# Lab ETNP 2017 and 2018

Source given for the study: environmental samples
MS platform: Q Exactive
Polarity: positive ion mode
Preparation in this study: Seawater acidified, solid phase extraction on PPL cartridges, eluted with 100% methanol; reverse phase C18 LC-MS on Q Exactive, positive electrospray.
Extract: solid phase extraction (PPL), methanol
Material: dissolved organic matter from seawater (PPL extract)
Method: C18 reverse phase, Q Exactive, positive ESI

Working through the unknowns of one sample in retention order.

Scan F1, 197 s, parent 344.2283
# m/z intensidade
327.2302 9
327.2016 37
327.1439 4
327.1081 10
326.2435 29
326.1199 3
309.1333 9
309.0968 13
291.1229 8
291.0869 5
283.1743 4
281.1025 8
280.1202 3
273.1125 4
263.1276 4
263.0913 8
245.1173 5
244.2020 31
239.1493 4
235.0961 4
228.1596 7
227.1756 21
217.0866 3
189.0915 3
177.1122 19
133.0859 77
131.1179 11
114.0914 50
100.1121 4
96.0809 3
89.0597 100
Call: Composition C14H34NO8+; not identified further. Likely class: Organooxygen compounds. This scan alone may not settle the call.
Peaks: 327.2016 = C14H31O8+ (loss of NH3); 283.1743 = C12H27O7+ (loss of C2H7NO); 239.1493 = C10H23O6+; 228.1596 = C12H22NO3+; 177.1122 = C8H17O4+; 89.0597 = C4H9O2+

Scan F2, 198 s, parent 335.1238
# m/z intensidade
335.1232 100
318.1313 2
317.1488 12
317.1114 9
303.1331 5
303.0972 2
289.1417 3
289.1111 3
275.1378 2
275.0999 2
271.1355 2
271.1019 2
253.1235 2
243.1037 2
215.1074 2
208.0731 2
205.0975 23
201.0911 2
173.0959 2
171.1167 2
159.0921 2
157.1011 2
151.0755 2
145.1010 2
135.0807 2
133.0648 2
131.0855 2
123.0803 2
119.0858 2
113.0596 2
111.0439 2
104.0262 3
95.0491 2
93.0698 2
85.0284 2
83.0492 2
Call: Tentative composition C16H19N2O6+. May be an in-source fragment.

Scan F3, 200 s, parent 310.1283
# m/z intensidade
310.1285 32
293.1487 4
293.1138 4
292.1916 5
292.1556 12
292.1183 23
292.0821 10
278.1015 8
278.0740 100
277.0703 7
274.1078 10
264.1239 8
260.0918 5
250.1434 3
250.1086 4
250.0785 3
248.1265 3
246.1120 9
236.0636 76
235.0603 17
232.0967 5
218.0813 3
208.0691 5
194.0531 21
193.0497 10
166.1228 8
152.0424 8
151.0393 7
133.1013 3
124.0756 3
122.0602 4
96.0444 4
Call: Likely formula C15H19NO6 ([M+H]+, ion C15H20NO6+).

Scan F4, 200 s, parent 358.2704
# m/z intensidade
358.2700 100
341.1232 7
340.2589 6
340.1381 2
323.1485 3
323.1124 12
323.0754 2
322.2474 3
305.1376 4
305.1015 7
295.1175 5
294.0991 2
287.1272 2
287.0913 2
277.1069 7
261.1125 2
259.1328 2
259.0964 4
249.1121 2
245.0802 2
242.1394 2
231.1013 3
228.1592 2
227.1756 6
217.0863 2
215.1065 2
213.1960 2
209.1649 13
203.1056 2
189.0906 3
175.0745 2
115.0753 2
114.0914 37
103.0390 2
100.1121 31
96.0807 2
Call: Tentatively 6-[6-(6-aminohexanoylamino)hexanoylamino]hexanoic acid, NCCCCCC(=O)NCCCCCC(=O)NCCCCCC(=O)O or a related isomer (C18H35N3O4, [M+H]+). Likely class: Fatty Acyls.
Ranked candidates for C18H35N3O4 [M+H]+: 6-[6-(6-aminohexanoylamino)hexanoylamino]hexanoic acid, NCCCCCC(=O)NCCCCCC(=O)NCCCCCC(=O)O: 0.10; not listed: 0.90
Peaks: 358.2700 = C18H36N3O4+ (precursor); 340.2589 = C18H34N3O3+ (loss of H2O); 242.1394 = C12H20NO4+; 228.1592 = C12H22NO3+; 227.1756 = C12H23N2O2+; 213.1960 = C12H25N2O+; 209.1649 = C12H21N2O+; 189.0906 = C12H13O2+; 175.0745 = C11H11O2+; 115.0753 = C6H11O2+; 114.0914 = C6H12NO+; 103.0390 = C4H7O3+; 100.1121 = C6H14N+; 96.0807 = C6H10N+

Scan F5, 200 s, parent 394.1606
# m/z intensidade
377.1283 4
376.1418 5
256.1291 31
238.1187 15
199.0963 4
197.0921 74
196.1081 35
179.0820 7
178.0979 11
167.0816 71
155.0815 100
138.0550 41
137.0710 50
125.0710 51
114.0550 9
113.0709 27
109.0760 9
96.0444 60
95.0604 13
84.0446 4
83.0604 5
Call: Tentative composition C18H24N3O7+.
Peaks: 256.1291 = C11H18N3O4+; 238.1187 = C11H16N3O3+; 197.0921 = C9H13N2O3+; 196.1081 = C9H14N3O2+; 179.0820 = C9H11N2O2+; 178.0979 = C9H12N3O+; 167.0816 = C8H11N2O2+; 155.0815 = C7H11N2O2+; 138.0550 = C7H8NO2+; 137.0710 = C7H9N2O+; 125.0710 = C6H9N2O+; 114.0550 = C5H8NO2+; 113.0709 = C5H9N2O+; 109.0760 = C6H9N2+; 96.0444 = C5H6NO+; 95.0604 = C5H7N2+; 83.0604 = C4H7N2+

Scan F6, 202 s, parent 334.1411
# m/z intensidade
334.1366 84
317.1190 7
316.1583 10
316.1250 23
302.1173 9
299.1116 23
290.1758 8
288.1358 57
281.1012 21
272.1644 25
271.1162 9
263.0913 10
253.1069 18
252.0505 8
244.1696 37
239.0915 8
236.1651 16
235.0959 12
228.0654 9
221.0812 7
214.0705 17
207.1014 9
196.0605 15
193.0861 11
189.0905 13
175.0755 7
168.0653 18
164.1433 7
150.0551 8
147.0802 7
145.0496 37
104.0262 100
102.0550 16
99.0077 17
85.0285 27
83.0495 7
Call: Reads as metal adduct ion.

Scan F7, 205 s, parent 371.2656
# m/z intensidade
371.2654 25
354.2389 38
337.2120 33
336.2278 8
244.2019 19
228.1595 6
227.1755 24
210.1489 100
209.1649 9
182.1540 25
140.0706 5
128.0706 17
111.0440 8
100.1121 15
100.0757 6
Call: [M+H]+ of C18H34N4O4, probably N'-[6-[(6-amino-6-oxohexanoyl)amino]hexyl]hexanediamide, NC(=O)CCCCC(=O)NCCCCCCNC(=O)CCCCC(N)=O.
Ranked candidates for C18H34N4O4 [M+H]+: N'-[6-[(6-amino-6-oxohexanoyl)amino]hexyl]hexanediamide, NC(=O)CCCCC(=O)NCCCCCCNC(=O)CCCCC(N)=O: 0.76; not listed: 0.24
Peaks: 371.2654 = C18H35N4O4+ (precursor); 354.2389 = C18H32N3O4+ (loss of NH3); 336.2278 = C18H30N3O3+ (loss of H2O + NH3); 244.2019 = C12H26N3O2+; 228.1595 = C12H22NO3+; 227.1755 = C12H23N2O2+; 210.1489 = C12H20NO2+; 209.1649 = C12H21N2O+; 182.1540 = C11H20NO+; 140.0706 = C7H10NO2+; 128.0706 = C6H10NO2+; 111.0440 = C6H7O2+; 100.1121 = C6H14N+; 100.0757 = C5H10NO+

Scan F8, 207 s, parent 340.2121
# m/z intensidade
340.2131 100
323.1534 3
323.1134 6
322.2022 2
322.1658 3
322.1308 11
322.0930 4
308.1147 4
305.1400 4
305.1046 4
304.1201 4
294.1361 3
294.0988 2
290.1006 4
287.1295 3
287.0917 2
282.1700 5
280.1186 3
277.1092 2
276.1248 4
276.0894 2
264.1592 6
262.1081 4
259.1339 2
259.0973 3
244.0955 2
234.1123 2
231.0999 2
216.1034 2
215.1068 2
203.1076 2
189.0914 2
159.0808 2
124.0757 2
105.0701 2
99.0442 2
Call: Tentative composition C18H30NO5+. This spectrum alone may not be enough to confirm it.
